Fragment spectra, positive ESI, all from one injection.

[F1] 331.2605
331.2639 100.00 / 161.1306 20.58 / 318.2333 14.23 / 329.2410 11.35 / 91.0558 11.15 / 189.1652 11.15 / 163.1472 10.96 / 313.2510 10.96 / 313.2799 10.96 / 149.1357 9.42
Formula: undetermined. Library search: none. RT 7.2 min.

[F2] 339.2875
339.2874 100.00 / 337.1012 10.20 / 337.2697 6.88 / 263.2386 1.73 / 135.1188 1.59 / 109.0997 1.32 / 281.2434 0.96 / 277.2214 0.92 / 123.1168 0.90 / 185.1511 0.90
Best ion formula, uncertain: C19H40NaO3+. Another ion of the same compound would help confirm this. RT 7.4 min.

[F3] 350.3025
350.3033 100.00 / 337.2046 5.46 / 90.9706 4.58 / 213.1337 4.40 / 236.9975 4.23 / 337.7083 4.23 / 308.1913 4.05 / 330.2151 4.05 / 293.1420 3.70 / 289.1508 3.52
Best ion formula, uncertain: C20H41NNaO2+. Another ion of the same compound would help confirm this. RT 7.3 min.

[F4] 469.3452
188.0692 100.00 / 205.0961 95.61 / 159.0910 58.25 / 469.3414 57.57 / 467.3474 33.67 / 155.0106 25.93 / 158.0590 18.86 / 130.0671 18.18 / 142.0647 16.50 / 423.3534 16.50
Ion formula C29H45N2O3+; adduct and structure open. This scan alone may not settle the call. RT 7.3 min.

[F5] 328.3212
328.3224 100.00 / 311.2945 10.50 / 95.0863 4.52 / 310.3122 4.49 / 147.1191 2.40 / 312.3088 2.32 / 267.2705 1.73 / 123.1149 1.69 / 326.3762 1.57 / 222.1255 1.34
Ion formula C20H42NO2+; adduct and structure open. RT 7.3 min.

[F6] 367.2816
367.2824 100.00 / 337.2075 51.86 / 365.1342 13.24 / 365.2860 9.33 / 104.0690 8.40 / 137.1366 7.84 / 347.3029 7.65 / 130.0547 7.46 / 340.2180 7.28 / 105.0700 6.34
Best ion formula, uncertain: C20H40NaO4+. Another ion of the same compound would help confirm this. RT 7.2 min.

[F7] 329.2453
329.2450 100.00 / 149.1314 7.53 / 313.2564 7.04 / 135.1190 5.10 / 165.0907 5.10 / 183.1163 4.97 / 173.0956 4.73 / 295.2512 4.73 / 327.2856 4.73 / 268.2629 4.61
Best ion formula, uncertain: C20H34NaO2+. This scan alone may not settle the call. RT 7.4 min.

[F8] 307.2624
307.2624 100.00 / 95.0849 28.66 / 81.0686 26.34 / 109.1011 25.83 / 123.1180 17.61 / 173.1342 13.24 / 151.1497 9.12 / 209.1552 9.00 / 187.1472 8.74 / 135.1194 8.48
Best ion formula, uncertain: C20H35O2+. RT 7.3 min.

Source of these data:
Organism or sample type: Homo sapiens
MS platform: impact
Extract: ethanol-water (9:1)
Method: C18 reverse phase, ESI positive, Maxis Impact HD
Material: feces
Time: day 2
Clinical group: healthy
Data set: Malawi Legume Study
Keywords: Stool, metabolomics
